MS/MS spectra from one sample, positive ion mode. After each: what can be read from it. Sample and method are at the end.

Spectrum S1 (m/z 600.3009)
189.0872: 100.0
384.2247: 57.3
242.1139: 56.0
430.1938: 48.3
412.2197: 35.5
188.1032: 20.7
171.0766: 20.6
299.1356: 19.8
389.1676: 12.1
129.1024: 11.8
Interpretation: Low-mass fragments fit 171.0766 C7H11N2O3+. It comes off at 1.4 min.

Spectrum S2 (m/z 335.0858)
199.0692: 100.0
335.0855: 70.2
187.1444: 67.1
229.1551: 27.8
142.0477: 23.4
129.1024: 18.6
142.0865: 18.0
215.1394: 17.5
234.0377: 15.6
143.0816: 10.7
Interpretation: Likely formula C13H16N2O7 ([M+Na]+, ion C13H16N2NaO7+). This scan alone may not settle the call. It comes off at 1.6 min.
Structure candidates for C13H16N2O7 [M+Na]+, most likely first: CC(O)C(NC(=O)CNC(=O)c1cccc(O)c1O)C(=O)O: 0.29 | other: 0.71
Peak assignments: m/z 335.0855 C13H16N2NaO7+ precursor | m/z 234.0377 C9H9NNaO5+ | m/z 199.0692 C6H12N2NaO4+ | m/z 143.0816 C6H11N2O2+ | m/z 142.0865 C7H12NO2+ | m/z 142.0477 C4H9NNaO3+

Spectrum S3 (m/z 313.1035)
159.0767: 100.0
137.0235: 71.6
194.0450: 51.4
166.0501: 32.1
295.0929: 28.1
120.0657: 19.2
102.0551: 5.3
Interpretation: [M+H]+ of C13H16N2O7; a weak lead is CC(O)C(NC(=O)CNC(=O)c1cccc(O)c1O)C(=O)O or something close to it. It comes off at 1.5 min.
Structure candidates for C13H16N2O7 [M+H]+, most likely first: CC(O)C(NC(=O)CNC(=O)c1cccc(O)c1O)C(=O)O: 0.59 | other: 0.41
Peak assignments: m/z 295.0929 C13H15N2O6+ (loss of H2O) | m/z 194.0450 C9H8NO4+ | m/z 166.0501 C8H8NO3+ | m/z 159.0767 C6H11N2O3+ | m/z 137.0235 C7H5O3+ | m/z 102.0551 C4H8NO2+

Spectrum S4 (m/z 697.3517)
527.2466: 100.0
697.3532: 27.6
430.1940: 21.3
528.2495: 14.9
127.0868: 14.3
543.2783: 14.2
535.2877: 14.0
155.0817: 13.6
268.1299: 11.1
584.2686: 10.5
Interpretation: Likely formula C30H48N8O11 ([M+H]+, ion C30H49N8O11+). It comes off at 1.7 min.
Peak assignments: m/z 697.3532 C30H49N8O11+ precursor | m/z 584.2686 C24H38N7O10+ | m/z 543.2783 C23H39N6O9+ | m/z 527.2466 C22H35N6O9+ | m/z 430.1940 C17H28N5O8+ | m/z 155.0817 C7H11N2O2+ | m/z 127.0868 C6H11N2O+

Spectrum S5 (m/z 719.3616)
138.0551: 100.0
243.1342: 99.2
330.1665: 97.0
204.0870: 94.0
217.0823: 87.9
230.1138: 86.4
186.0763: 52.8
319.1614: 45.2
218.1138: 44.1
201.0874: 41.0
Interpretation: Low-mass fragments fit 138.0551 C7H8NO2+. It comes off at 1.6 min.

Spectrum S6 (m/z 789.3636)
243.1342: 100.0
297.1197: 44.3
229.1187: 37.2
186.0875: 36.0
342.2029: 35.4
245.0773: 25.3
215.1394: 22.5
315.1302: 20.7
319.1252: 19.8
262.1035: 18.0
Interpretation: No annotation. It comes off at 1.7 min.

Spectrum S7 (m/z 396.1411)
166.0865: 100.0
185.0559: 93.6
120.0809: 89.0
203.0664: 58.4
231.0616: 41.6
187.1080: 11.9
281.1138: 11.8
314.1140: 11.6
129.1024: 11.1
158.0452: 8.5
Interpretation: [M+H]+ of C17H21N3O8; a weak lead is Asp-Asp-Phe, NC(CC(=O)O)C(=O)NC(CC(=O)O)C(=O)NC(Cc1ccccc1)C(=O)O or something close to it. Class: Polypeptides. It comes off at 1.5 min.
Structure candidates for C17H21N3O8 [M+H]+, most likely first: Asp-Asp-Phe, NC(CC(=O)O)C(=O)NC(CC(=O)O)C(=O)NC(Cc1ccccc1)C(=O)O: 0.62 | other: 0.38
Peak assignments: m/z 314.1140 C16H16N3O4+ (loss of CH6O4) | m/z 281.1138 C13H17N2O5+ | m/z 231.0616 C8H11N2O6+ | m/z 203.0664 C7H11N2O5+ | m/z 187.1080 C8H15N2O3+ | m/z 185.0559 C7H9N2O4+ | m/z 166.0865 C9H12NO2+ | m/z 158.0452 C6H8NO4+

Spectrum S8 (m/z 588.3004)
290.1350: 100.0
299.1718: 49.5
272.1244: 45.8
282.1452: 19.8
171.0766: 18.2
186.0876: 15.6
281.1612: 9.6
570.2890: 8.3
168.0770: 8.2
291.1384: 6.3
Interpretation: Low-mass fragments fit 171.0766 C7H11N2O3+, 168.0770 C7H10N3O2+. It comes off at 1.7 min.

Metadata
Organism: Bacillus sp. BK100
Mass spectrometer: Q Exactive
Preparation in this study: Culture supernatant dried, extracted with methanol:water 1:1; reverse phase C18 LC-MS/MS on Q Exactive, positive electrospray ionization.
Medium: R2A
Method: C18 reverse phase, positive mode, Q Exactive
Strain: Bacillus sp. BK100
Extract: methanol-water (1:1)
Material: culture supernatant
Project: Populus trees 153 microbial isolates
Keywords: Populus tree, Plant-microbiome
